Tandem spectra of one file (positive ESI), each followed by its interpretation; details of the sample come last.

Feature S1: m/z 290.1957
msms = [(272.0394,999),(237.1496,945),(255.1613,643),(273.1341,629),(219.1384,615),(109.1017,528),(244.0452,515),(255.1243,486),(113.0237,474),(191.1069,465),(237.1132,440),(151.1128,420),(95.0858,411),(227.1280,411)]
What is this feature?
Best ion formula, uncertain: C14H28NO5+. A better scan would help confirm this. Estimated probability 0.58. Observed at 168 s.
Peaks: 95.0858: C7H11+; 109.1017: C8H13+; 113.0237: C5H5O3+; 151.1128: C10H15O+; 191.1069: C12H15O2+ loss of C2H13NO3; 219.1384: C14H19O2+ loss of H9NO3; 227.1280: C12H19O4+ loss of C2H9NO; 237.1496: C14H21O3+ loss of 2 H2O + NH3

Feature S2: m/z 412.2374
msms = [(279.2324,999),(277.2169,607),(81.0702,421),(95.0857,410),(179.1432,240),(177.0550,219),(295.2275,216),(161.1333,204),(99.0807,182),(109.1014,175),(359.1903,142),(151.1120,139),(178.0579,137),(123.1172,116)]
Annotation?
Best ion formula, uncertain: C18H38NO7S+. Estimated probability 0.72. Observed at 181 s.
Peaks: 81.0702: C6H9+; 95.0857: C7H11+; 99.0807: C6H11O+; 109.1014: C8H13+; 123.1172: C9H15+; 151.1120: C10H15O+; 161.1333: C12H17+; 177.0550: C10H9O3+; 179.1432: C12H19O+; 359.1903: C18H31O5S+ loss of 2 H2O + NH3

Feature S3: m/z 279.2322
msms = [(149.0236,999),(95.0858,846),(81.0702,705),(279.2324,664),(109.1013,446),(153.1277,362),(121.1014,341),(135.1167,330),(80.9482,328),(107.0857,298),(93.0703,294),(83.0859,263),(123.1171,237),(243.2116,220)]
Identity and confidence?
Ion formula C18H31O2+; adduct and structure open. Class: Fatty Acyls. Estimated probability 1.00. Observed at 405 s.
Peaks: 81.0702: C6H9+; 83.0859: C6H11+; 93.0703: C7H9+; 95.0858: C7H11+; 107.0857: C8H11+; 109.1013: C8H13+; 121.1014: C9H13+; 123.1171: C9H15+; 135.1167: C10H15+; 153.1277: C10H17O+; 243.2116: C18H27+ loss of 2 H2O; 279.2324: C18H31O2+ (precursor)

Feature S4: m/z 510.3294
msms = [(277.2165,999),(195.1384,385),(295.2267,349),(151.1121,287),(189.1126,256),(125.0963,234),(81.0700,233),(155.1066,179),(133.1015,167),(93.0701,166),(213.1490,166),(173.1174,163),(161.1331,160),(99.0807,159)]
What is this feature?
Ion C24H48NO10+, likely [M+NH4]+ of C24H44O10; structure open. Estimated probability 0.87. Observed at 187 s.
Peaks: 81.0700: C6H9+; 93.0701: C7H9+; 99.0807: C6H11O+; 125.0963: C8H13O+; 133.1015: C10H13+; 151.1121: C10H15O+; 155.1066: C9H15O2+; 161.1331: C12H17+; 173.1174: C9H17O3+; 189.1126: C9H17O4+; 195.1384: C12H19O2+; 213.1490: C12H21O3+; 277.2165: C18H29O2+

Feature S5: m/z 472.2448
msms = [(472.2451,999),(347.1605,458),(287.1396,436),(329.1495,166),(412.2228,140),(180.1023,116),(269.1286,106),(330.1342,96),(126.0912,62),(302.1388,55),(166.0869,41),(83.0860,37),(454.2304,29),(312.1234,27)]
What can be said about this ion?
Ion C25H34N3O6+, likely [M+H]+ of C25H33N3O6; structure open. Class: Tetrapyrroles and derivatives. Estimated probability 0.90. Observed at 194 s.
Peaks: 83.0860: C6H11+; 126.0912: C7H12NO+; 166.0869: C9H12NO2+; 180.1023: C10H14NO2+; 269.1286: C16H17N2O2+; 287.1396: C16H19N2O3+; 302.1388: C17H20NO4+; 312.1234: C18H18NO4+; 329.1495: C18H21N2O4+; 330.1342: C18H20NO5+; 347.1605: C18H23N2O5+; 412.2228: C23H30N3O4+ loss of C2H4O2; 472.2451: C25H34N3O6+ (precursor)

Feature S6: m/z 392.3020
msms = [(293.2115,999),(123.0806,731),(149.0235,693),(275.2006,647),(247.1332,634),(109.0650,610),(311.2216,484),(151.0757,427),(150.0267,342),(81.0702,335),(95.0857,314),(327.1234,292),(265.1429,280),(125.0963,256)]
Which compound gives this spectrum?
Small ions: 151.0757 C9H11O2+, 125.0963 C8H13O+, 123.0806 C8H11O+, 109.0650 C7H9O+, 95.0857 C7H11+, 81.0702 C6H9+. Observed at 163 s.

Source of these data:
Organism or sample type: Mus musculus
MS platform: Q Exactive
Preparation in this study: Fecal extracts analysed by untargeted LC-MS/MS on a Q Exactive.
Medium: normal chow diet
Treatment: vehicle
Material: feces
Data set: BSH diet mouse fecal QE
